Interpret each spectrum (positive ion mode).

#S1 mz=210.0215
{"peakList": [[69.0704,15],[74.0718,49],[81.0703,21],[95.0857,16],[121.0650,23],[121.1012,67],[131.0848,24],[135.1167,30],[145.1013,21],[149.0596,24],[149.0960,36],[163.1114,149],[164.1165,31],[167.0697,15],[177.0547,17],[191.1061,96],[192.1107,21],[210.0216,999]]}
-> Formula: undetermined. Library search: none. Retention 508 s.

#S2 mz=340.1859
{"peakList": [[70.0656,138,"C4H8N+"],[86.0968,136,"C5H12N+"],[116.0707,999,"C5H10NO2+"],[197.1283,249,"C10H17N2O2+ (loss of C6H9NO3)"]]}
-> [M+H]+ of C16H25N3O5; a weak lead is CCC(C)C(NC(=O)C1CCC(=O)N1)C(=O)N1CCCC1C(=O)O or something close to it. (p = 0.60). Retention 508 s.
Ranked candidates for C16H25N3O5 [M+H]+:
- CCC(C)C(NC(=O)C1CCC(=O)N1)C(=O)N1CCCC1C(=O)O, p=0.60
- CC(C)CC(NC(=O)C1CCC(=O)N1)C(=O)N1CCCC1C(=O)O, p=0.11
- something else, p=0.29

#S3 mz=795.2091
{"peakList": [[431.0731,119,"C22H16NaO8+"],[449.0830,124,"C22H18NaO9+"],[479.0938,122,"C23H20NaO10+"],[491.0921,205],[509.1034,179],[515.0945,298,"C26H20NaO10+"],[533.1042,488,"C26H22NaO11+"],[551.1151,637,"C26H24NaO12+"],[569.1265,379,"C26H26NaO13+"],[639.1409,122],[657.1539,182],[675.1660,181,"C33H32NaO14+ (loss of C4H8O4)"],[705.1732,120],[735.1874,185,"C35H36NaO16+ (loss of C2H4O2)"],[741.1727,137],[759.1860,501],[777.1979,999,"C37H38NaO17+ (loss of H2O)"],[795.2030,262,"C37H40NaO18+ (precursor)"]]}
-> C37H40NaO18+; most likely C37H40O18 as [M+Na]+. No structure assigned. (p = 0.78). Retention 524 s.

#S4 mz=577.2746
{"peakList": [[72.0813,252,"C4H10N+"],[137.0592,88,"C8H9O2+"],[249.1585,42],[250.1432,710,"C14H20NO3+"],[267.1698,999,"C14H23N2O3+"],[445.2324,198,"C24H33N2O6+ (loss of C5H8O4)"]]}
-> Ion formula probably C29H41N2O10+. (p = 0.66). Retention 513 s.

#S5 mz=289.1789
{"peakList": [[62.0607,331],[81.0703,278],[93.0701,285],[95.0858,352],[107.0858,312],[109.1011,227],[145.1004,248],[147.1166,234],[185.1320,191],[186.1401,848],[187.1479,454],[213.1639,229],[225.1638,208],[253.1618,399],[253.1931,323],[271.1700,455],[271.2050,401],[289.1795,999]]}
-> Losses from the precursor: H2O to 271.1700, CH2O2 + H2O to 225.1638. Small ions: 147.1166 C11H15+, 109.1011 C8H13+, 107.0858 C8H11+, 95.0858 C7H11+, 93.0701 C7H9+, 81.0703 C6H9+. Formula: undetermined. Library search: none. Retention 518 s.

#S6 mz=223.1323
{"peakList": [[93.0701,391,"C7H9+ (loss of C6H10O3)"],[95.0858,436,"C7H11+ (loss of C6H8O3)"],[107.0856,360,"C8H11+ (loss of C5H8O3)"],[123.0805,496,"C8H11O+ (loss of C5H8O2)"],[125.0962,366,"C8H13O+ (loss of C5H6O2)"],[135.1163,361,"C10H15+ (loss of C3H4O3)"],[139.0752,362,"C8H11O2+ (loss of C5H8O)"],[155.9744,849],[156.9823,359],[159.1165,370,"C12H15+ (loss of CH2O2 + H2O)"],[159.9689,999],[165.0546,545,"C9H9O3+ (loss of C4H10)"],[165.1510,577],[177.1271,577,"C12H17O+ (loss of CH2O2)"],[177.9561,674],[200.9723,608],[205.1218,508,"C13H17O2+ (loss of H2O)"],[223.1327,703,"C13H19O3+ (precursor)"]]}
-> The ion is C13H19O3+. (p = 0.99). Retention 521 s.

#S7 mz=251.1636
{"peakList": [[59.0499,577,"C3H7O+ (loss of C12H16O2)"],[81.0340,312,"C5H5O+ (loss of C10H18O2)"],[81.0703,373,"C6H9+ (loss of C9H14O3)"],[93.0702,245,"C7H9+ (loss of C8H14O3)"],[95.0495,278,"C6H7O+ (loss of C9H16O2)"],[95.0858,330,"C7H11+ (loss of C8H12O3)"],[107.0855,235,"C8H11+ (loss of C7H12O3)"],[121.0649,206,"C8H9O+ (loss of C7H14O2)"],[131.0857,259,"C10H11+ (loss of C5H12O3)"],[188.0704,999],[191.0696,323],[206.0812,212],[206.1537,185],[216.0653,575],[233.1531,372,"C15H21O2+ (loss of H2O)"],[234.0753,447],[234.1483,489],[251.1632,333,"C15H23O3+ (precursor)"]]}
-> The ion is C15H23O3+. (p = 0.99). Retention 528 s.
Ranked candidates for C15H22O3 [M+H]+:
- C=C(C(=O)O)C1CCC2(C)CCCC(=C)C2C1O, p=0.14
- something else, p=0.86

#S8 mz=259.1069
{"peakList": [[70.0657,999,"C4H8N+ (loss of C10H7NO3)"],[162.0546,190,"C9H8NO2+ (loss of C5H7NO)"],[259.1077,299,"C14H15N2O3+ (precursor)"]]}
-> C14H15N2O3+; most likely C14H14N2O3 as [M+H]+. No structure assigned. (p = 0.88). Retention 511 s.

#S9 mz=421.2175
{"peakList": [[84.0811,222,"C5H10N+"],[86.0968,166,"C5H12N+"],[130.0863,176,"C6H12NO2+"],[132.1016,217,"C6H14NO2+"],[164.0705,135,"C9H10NO2+"],[184.0968,307,"C9H14NO3+"],[205.0491,170,"C11H9O4+"],[215.1384,208,"C10H19N2O3+"],[247.1446,136],[258.1332,162,"C12H20NO5+ (loss of C6H13NO4)"],[259.1652,424,"C12H23N2O4+ (loss of C6H10O5)"],[292.2266,391],[293.1484,313,"C15H21N2O4+ (loss of C3H12O5)"],[311.1596,444,"C15H23N2O5+ (loss of C3H10O4)"],[341.1707,198,"C16H25N2O6+ (loss of C2H8O3)"],[359.1801,157,"C16H27N2O7+ (loss of C2H6O2)"],[385.1957,999,"C18H29N2O7+ (loss of 2 H2O)"],[403.2061,208,"C18H31N2O8+ (loss of H2O)"]]}
-> Ion formula probably C18H33N2O9+. (p = 0.63). Retention 526 s.

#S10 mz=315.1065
{"peakList": [[93.0863,137],[155.1175,66],[179.0699,126,"C10H11O3+ (loss of C4H8O5)"],[201.1232,115],[209.0805,141,"C11H13O4+ (loss of C3H6O4)"],[225.0753,999,"C11H13O5+ (loss of C3H6O3)"],[226.0819,42],[251.0909,187,"C13H15O5+ (loss of CH2O2 + H2O)"]]}
-> Ion formula probably C14H19O8+. (p = 0.62). Retention 512 s.

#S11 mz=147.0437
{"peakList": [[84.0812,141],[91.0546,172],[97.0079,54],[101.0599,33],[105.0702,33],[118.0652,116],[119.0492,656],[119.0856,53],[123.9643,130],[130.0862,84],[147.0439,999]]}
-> Losses from the precursor: CO to 119.0492. Small ions: 91.0546 C7H7+, 84.0812 C5H10N+. Possible markers: 91.0546 (benzyl or tropylium), 84.0812 (lysine or pipecolate immonium). Formula: undetermined. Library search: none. Retention 525 s.

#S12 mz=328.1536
{"peakList": [[70.0657,155,"C4H8N+"],[86.0968,135,"C5H12N+"],[95.0858,139,"C7H11+"],[107.0492,285,"C7H7O+"],[112.1121,167,"C7H14N+"],[123.0803,69,"C8H11O+"],[125.0960,72,"C8H13O+"],[151.0501,64],[169.1334,139],[191.0700,999,"C11H11O3+ (loss of C8H11NO)"],[205.0856,225,"C12H13O3+ (loss of C7H9NO)"],[211.1792,62],[215.1387,178],[221.1530,62],[282.1443,333],[285.1107,66],[311.1271,958,"C19H19O4+ (loss of NH3)"],[328.1540,544,"C19H22NO4+ (precursor)"]]}
-> C19H22NO4+; most likely C19H21NO4 as [M+H]+. No structure assigned. (p = 0.82). Retention 523 s.

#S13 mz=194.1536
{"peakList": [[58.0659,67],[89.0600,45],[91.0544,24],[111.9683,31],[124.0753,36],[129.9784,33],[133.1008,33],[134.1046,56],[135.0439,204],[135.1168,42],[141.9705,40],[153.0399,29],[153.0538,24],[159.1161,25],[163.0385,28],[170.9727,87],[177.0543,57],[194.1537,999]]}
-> Ion formula probably C12H20NO+. The call may need more than this one scan. Retention 509 s.

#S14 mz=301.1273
{"peakList": [[167.0700,999,"C9H11O3+ (loss of C5H10O4)"],[177.0544,119],[193.0855,69,"C11H13O3+ (loss of C3H8O4)"],[209.0805,145,"C11H13O4+ (loss of C3H8O3)"],[211.0961,151,"C11H15O4+ (loss of C3H6O3)"],[255.1126,80]]}
-> Ion formula probably C14H21O7+. (p = 0.73). Retention 507 s.
Ranked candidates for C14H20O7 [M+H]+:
- COc1cc(CCC(=O)OCC(O)CO)cc(OC)c1O (in silico), p=0.11
- something else, p=0.89

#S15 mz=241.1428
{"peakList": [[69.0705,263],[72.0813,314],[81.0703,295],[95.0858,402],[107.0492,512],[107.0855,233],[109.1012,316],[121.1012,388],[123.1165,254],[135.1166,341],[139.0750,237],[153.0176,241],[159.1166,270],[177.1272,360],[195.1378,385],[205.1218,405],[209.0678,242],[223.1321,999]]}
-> Losses from the precursor: H2O to 223.1321, 2 H2O to 205.1218, CH2O2 to 195.1378, C6H10O4 to 95.0858. Small ions: 135.1166 C10H15+, 123.1165 C9H15+, 121.1012 C9H13+, 109.1012 C8H13+, 107.0855 C8H11+, 107.0492 C7H7O+, 95.0858 C7H11+, 81.0703 C6H9+. Formula: undetermined. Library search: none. Retention 521 s.

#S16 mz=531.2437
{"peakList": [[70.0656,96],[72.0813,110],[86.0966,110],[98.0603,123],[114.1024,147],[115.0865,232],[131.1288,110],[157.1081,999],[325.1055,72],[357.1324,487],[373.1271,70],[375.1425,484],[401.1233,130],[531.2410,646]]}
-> Small ions: 157.1081 C6H13N4O+, 131.1288 C5H15N4+, 115.0865 C5H11N2O+, 114.1024 C5H12N3+, 98.0603 C5H8NO+, 86.0966 C5H12N+, 70.0656 C4H8N+. Formula candidates: C26H35N4O8+ 0.11. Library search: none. Retention 518 s.

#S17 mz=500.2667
{"peakList": [[70.0658,76,"C4H8N+"],[86.0969,73,"C5H12N+"],[95.0857,44,"C7H11+"],[109.1013,41,"C8H13+"],[126.0219,999,"C2H8NO3S+"],[159.1167,43,"C12H15+"],[199.1479,55,"C15H19+"],[279.2101,106],[293.2251,94],[297.2209,112,"C21H29O+"],[303.2114,87,"C23H27+ (loss of C2H15NO7S)"],[315.2315,50,"C21H31O2+ (loss of C4H11NO5S)"],[321.2206,425,"C23H29O+ (loss of C2H13NO6S)"],[339.2314,362,"C23H31O2+ (loss of C2H11NO5S)"],[351.0854,42],[357.2415,163,"C23H33O3+ (loss of C2H9NO4S)"],[446.2343,96,"C25H36NO4S+ (loss of 3 H2O)"],[464.2446,62]]}
-> C25H42NO7S+; most likely C25H41NO7S as [M+H]+. No structure assigned. (p = 0.80). Retention 524 s.
Ranked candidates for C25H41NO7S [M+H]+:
- CC(CC(=O)NCCS(=O)(=O)O)C1CCC2C3C(=O)CC4CC(O)CCC4(C)C3CC(O)C12C (in silico), p=0.19
- something else, p=0.81

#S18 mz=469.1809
{"peakList": [[81.0339,182,"C5H5O+"],[83.0496,80,"C5H7O+"],[84.0811,77,"C5H10N+"],[99.0441,88,"C5H7O2+"],[109.0285,134,"C6H5O2+"],[175.0862,70,"C10H11N2O+"],[177.0540,61,"C10H9O3+"],[191.0813,999,"C10H11N2O2+"],[204.1023,90,"C12H14NO2+"],[271.1069,57,"C15H15N2O3+ (loss of C6H14O7)"],[289.1178,240,"C15H17N2O4+ (loss of C6H12O6)"],[307.1283,957,"C15H19N2O5+ (loss of C6H10O5)"],[325.1388,523,"C15H21N2O6+ (loss of C6H8O4)"],[331.1278,119,"C17H19N2O5+ (loss of C4H10O5)"],[397.1392,109,"C21H21N2O6+ (loss of H8O4)"],[415.1498,109,"C21H23N2O7+ (loss of 3 H2O)"],[433.1605,56,"C21H25N2O8+ (loss of 2 H2O)"],[451.1697,56,"C21H27N2O9+ (loss of H2O)"]]}
-> Ion formula probably C21H29N2O10+. (p = 0.85). Retention 513 s.

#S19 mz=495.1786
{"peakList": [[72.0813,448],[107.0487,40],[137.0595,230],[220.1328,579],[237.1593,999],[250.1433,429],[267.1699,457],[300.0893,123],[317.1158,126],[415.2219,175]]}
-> Losses from the precursor: SO3 to 415.2219. Formula candidates: C23H31N2O8S+ 0.60. Assuming C23H31N2O8S+: assigned ions: 415.2219 C23H31N2O5+, 317.1158 C13H21N2O5S+, 300.0893 C13H18NO5S+, 267.1699 C14H23N2O3+, 250.1433 C14H20NO3+, 237.1593 C13H21N2O2+, 220.1328 C13H18NO2+, 137.0595 C8H9O2+, 107.0487 C7H7O+, 72.0813 C4H10N+. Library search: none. Retention 521 s.

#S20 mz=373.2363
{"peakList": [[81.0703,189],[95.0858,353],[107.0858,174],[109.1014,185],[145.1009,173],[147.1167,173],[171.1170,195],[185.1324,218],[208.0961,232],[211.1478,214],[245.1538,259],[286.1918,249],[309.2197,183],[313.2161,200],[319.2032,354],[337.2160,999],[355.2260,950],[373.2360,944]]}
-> Losses from the precursor: H2O to 355.2260, 2 H2O to 337.2160, C2H4O2 to 313.2161. Small ions: 171.1170 C13H15+, 147.1167 C11H15+, 145.1009 C11H13+, 109.1014 C8H13+, 107.0858 C8H11+, 95.0858 C7H11+, 81.0703 C6H9+. Formula: undetermined. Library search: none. Retention 524 s.

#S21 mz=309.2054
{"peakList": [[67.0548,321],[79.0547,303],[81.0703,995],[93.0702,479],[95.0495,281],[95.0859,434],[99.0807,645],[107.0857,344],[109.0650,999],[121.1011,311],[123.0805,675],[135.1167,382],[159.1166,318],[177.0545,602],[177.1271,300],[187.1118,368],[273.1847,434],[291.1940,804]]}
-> Losses from the precursor: 2 H2O to 273.1847. Small ions: 159.1166 C12H15+, 135.1167 C10H15+, 123.0805 C8H11O+, 121.1011 C9H13+, 109.0650 C7H9O+, 107.0857 C8H11+, 99.0807 C6H11O+, 95.0859 C7H11+, 95.0495 C6H7O+, 93.0702 C7H9+, 81.0703 C6H9+, 79.0547 C6H7+. Formula: undetermined. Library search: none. Retention 521 s.

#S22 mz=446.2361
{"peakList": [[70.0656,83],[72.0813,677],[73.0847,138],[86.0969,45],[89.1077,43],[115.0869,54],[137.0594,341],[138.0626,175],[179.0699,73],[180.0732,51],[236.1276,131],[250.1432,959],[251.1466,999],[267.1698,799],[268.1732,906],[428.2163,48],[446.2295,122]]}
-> Small ions: 115.0869 C5H11N2O+, 70.0656 C4H8N+. Formula: undetermined. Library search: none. Retention 520 s.

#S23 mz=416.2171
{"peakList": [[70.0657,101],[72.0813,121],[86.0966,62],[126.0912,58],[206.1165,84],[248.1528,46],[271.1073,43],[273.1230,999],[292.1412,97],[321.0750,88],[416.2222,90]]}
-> Formula candidates: C22H30N3O5+ 0.82. If right, neutral C22H29N3O5, [M+H]+. Assuming C22H30N3O5+: assigned ions: 273.1230 C15H17N2O3+, 271.1073 C15H15N2O3+, 206.1165 C12H16NO2+, 126.0912 C7H12NO+, 86.0966 C5H12N+, 72.0813 C4H10N+, 70.0657 C4H8N+. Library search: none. Retention 512 s.

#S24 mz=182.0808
{"peakList": [[110.0602,205,"C6H8NO+ (loss of C3H4O2)"],[113.9638,104],[131.9742,109],[136.0755,458,"C8H10NO+ (loss of CH2O2)"],[159.9688,74],[164.0703,999,"C9H10NO2+ (loss of H2O)"],[182.0811,66,"C9H12NO3+ (precursor)"]]}
-> C9H12NO3+; most likely C9H11NO3 as [M+H]+. No structure assigned. (p = 0.88). Retention 506 s.

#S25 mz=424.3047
{"peakList": [[70.0656,361,"C4H8N+"],[72.0812,146,"C4H10N+"],[74.0242,162,"C2H4NO2+"],[86.0968,237,"C5H12N+"],[95.0858,136,"C7H11+"],[114.0549,139,"C5H8NO2+"],[137.0594,157,"C8H9O2+"],[151.0393,159,"C8H7O3+"],[159.1164,191,"C12H15+"],[161.1321,203,"C12H17+"],[213.1227,136],[307.2416,158,"C23H31+ (loss of CH11NO5)"],[342.2786,177,"C23H36NO+ (loss of CH6O4)"],[360.2899,170,"C23H38NO2+ (loss of CH2O2 + H2O)"],[370.2730,830,"C24H36NO2+ (loss of 3 H2O)"],[378.2969,267],[388.2838,999,"C24H38NO3+ (loss of 2 H2O)"],[406.2965,285]]}
-> C24H42NO5+; most likely C24H41NO5 as [M+H]+. No structure assigned. (p = 0.84). Retention 511 s.
Ranked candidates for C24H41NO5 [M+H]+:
- CC(CC(N)C(=O)O)C1CCC2C3C(O)CC4CC(O)CCC4(C)C3CC(O)C12C (in silico), p=0.10
- CC(CC(N)C(=O)O)C1CCC2C3C(O)C(O)C4CC(O)CCC4(C)C3CCC12C (in silico), p=0.07
- something else, p=0.83

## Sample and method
Organism or sample type: Mus musculus
This injection: treatment: high-fat diet
Study: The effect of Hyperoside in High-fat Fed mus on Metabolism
Tags: hyperin, intestinal flora, transcriptomics, metabolomics
Repository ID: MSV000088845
